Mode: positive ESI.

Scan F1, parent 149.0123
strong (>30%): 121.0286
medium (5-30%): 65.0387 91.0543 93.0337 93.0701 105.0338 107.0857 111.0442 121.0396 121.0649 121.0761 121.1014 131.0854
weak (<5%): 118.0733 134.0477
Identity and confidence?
Not annotated. Retention time: 9.3 min.

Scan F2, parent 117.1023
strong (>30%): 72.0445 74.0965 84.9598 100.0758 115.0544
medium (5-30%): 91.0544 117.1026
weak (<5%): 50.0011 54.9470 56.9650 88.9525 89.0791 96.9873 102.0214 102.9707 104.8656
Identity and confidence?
Tentatively 1,1-diethylurea, CCN(CC)C(N)=O or a related isomer (C5H12N2O, [M+H]+). Likely class: Organic carbonic acids and derivatives. Estimated probability 0.51. Retention time: 9.3 min.
Candidates for C5H12N2O [M+H]+, with the chance of each: 0.41 1,1-diethylurea, CCN(CC)C(N)=O; 0.59 not listed

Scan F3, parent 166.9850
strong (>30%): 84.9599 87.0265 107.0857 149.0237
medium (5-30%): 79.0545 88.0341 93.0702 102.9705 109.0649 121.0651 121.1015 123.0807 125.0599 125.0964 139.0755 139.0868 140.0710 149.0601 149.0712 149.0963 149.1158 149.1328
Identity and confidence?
Likely inorganic or metal-containing ion. This scan alone may not settle the call. Estimated probability 0.78. Retention time: 9.4 min.

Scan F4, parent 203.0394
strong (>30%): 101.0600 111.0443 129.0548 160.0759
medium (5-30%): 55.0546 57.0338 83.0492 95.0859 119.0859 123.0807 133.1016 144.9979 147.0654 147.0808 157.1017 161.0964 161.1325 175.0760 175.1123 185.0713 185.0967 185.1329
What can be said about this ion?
Small ions: 129.0548 C6H9O3+, 123.0807 C8H11O+, 111.0443 C6H7O2+, 101.0600 C5H9O2+, 95.0859 C7H11+, 57.0338 C3H5O+, 55.0546 C4H7+. Retention time: 9.4 min.

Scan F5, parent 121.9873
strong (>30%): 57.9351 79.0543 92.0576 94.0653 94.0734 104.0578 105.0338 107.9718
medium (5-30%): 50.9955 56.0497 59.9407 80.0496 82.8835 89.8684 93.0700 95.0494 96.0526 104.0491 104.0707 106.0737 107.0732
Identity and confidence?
Not annotated. Retention time: 9.4 min.

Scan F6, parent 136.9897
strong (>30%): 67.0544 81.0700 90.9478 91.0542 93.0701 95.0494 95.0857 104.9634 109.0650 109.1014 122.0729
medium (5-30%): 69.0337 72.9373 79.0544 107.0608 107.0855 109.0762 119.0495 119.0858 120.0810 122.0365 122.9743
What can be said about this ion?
Losses from the precursor: CH4O to 104.9634, C2H6O to 90.9478. Retention time: 9.4 min.

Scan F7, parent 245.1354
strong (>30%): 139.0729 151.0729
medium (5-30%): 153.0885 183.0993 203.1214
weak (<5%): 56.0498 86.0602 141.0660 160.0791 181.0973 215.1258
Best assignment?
Ion formula probably C8H17N6O3+. Likely class: Organooxygen compounds. Estimated probability 0.66. Retention time: 9.4 min.
Candidates for C8H16N6O3 [M+H]+, with the chance of each: 0.30 COCNc1nc(NCO)nc(NCOC)n1; 0.11 COCN(COC)c1nc(N)nc(NCO)n1; 0.06 COCNc1nc(N)nc(N(CO)COC)n1; 0.53 not listed

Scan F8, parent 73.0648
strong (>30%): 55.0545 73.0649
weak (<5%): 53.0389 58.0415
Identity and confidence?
Ion C4H9O+, likely [M+H]+ of C4H8O; structure open. Likely class: Organooxygen compounds. Estimated probability 0.95. Retention time: 9.4 min.
Candidates for C4H8O [M+H]+, with the chance of each: 0.47 Butanone, CCC(C)=O; 0.11 2-methylpropanal, CC(C)C=O; 0.42 not listed

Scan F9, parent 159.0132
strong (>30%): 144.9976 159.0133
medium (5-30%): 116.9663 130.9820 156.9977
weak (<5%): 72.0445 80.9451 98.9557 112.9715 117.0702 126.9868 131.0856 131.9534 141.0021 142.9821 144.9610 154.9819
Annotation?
Losses from the precursor: C2H4 to 130.9820, C3H6 to 116.9663. Retention time: 9.4 min.

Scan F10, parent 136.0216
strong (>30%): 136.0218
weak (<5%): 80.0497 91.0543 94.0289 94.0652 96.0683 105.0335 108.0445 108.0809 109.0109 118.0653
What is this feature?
Ion formula probably C7H6NS+. Retention time: 9.4 min.

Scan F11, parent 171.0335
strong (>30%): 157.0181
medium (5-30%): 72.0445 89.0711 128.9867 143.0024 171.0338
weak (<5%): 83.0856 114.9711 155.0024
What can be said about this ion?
Reads as calcium adduct ion (CaC7H10NNa+). Estimated probability 0.72. Retention time: 9.4 min.

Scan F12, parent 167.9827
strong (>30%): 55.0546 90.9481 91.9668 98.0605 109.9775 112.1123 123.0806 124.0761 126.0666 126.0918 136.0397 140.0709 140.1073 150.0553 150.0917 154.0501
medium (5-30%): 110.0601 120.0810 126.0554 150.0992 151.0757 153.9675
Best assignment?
Likely inorganic or metal-containing ion. This scan alone may not settle the call. Estimated probability 0.78. Retention time: 9.4 min.

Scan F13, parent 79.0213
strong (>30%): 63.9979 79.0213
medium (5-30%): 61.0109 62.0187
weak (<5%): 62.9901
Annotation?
C2H6OS, seen as [M+H]+; assigned to Dimethyl sulfoxide, C[S+](C)[O-]. Estimated probability 0.90. Retention time: 9.4 min.
Candidates for C2H6OS [M+H]+, with the chance of each: 0.90 Dimethyl sulfoxide, C[S+](C)[O-]; 0.10 not listed

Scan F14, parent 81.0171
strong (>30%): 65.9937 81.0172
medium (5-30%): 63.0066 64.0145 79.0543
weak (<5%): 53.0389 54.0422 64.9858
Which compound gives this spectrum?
Losses from the precursor: H2O to 63.0066. Retention time: 9.5 min.

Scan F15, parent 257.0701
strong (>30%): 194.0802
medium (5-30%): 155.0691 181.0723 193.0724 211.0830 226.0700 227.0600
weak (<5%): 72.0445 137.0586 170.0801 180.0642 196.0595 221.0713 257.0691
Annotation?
Assigned ions: 227.0600 C8H11N4O2S+, 211.0830 C8H11N4O3+, 193.0724 C8H9N4O2+, 181.0723 C7H9N4O2+. Likely 1,3-dimethyl-7-(methylsulfinylmethyl)purine-2,6-dione, Cn1c(=O)c2c(ncn2C[S+](C)[O-])n(C)c1=O (C9H12N4O3S, [M+H]+). Likely class: Imidazopyrimidines. Estimated probability 0.73. Retention time: 9.5 min.
Candidates for C9H12N4O3S [M+H]+, with the chance of each: 0.73 1,3-dimethyl-7-(methylsulfinylmethyl)purine-2,6-dione, Cn1c(=O)c2c(ncn2C[S+](C)[O-])n(C)c1=O; 0.27 not listed

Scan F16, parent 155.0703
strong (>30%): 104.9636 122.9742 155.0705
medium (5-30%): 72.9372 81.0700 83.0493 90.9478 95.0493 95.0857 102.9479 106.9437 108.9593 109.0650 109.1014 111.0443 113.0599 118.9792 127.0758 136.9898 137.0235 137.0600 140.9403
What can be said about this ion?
The ion is C8H11O3+. Possibly formed in the source. Retention time: 9.5 min.

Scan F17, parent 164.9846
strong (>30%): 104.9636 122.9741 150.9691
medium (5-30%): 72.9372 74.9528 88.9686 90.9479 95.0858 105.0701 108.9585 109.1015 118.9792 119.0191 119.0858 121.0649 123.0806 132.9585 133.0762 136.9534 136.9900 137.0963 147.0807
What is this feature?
Reads as iron adduct ion (FeC3H9O4+). Estimated probability 0.97. Retention time: 9.5 min.

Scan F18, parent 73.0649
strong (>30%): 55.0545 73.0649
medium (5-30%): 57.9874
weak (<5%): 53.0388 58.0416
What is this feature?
Ion C4H9O+, likely [M+H]+ of C4H8O; structure open. Likely class: Organooxygen compounds. Estimated probability 0.93. Retention time: 9.6 min.
Candidates for C4H8O [M+H]+, with the chance of each: 0.47 Butanone, CCC(C)=O; 0.11 2-methylpropanal, CC(C)C=O; 0.42 not listed

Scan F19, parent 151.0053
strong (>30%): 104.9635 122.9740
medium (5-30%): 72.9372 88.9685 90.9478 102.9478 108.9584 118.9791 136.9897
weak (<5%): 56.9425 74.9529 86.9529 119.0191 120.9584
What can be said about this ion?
Likely inorganic or metal-containing ion. Estimated probability 0.80. Retention time: 9.6 min.

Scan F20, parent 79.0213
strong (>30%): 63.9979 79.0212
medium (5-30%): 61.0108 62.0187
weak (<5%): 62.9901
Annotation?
C2H6OS, seen as [M+H]+; assigned to Dimethyl sulfoxide, C[S+](C)[O-]. Estimated probability 0.90. Retention time: 9.6 min.
Candidates for C2H6OS [M+H]+, with the chance of each: 0.90 Dimethyl sulfoxide, C[S+](C)[O-]; 0.10 not listed

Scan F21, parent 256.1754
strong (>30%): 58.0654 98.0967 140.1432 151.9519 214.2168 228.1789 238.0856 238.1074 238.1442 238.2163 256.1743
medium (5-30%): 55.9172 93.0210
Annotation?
The ion is C10H26NO6+. This scan alone may not settle the call. Retention time: 9.6 min.

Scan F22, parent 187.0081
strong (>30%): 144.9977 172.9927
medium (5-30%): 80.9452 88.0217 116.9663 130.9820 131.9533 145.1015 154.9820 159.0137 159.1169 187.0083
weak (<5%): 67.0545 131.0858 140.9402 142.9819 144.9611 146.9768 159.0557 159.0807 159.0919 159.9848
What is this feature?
Losses from the precursor: CH4O to 154.9820, C2H2O to 144.9977. Retention time: 9.7 min.

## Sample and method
MS platform: Q Exactive HF
Material: river surface water
Method: LC-HRMS Q Exactive HF, positive mode
Extract: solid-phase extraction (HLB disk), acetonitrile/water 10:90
Setting: river, Luxembourg monitoring
Title: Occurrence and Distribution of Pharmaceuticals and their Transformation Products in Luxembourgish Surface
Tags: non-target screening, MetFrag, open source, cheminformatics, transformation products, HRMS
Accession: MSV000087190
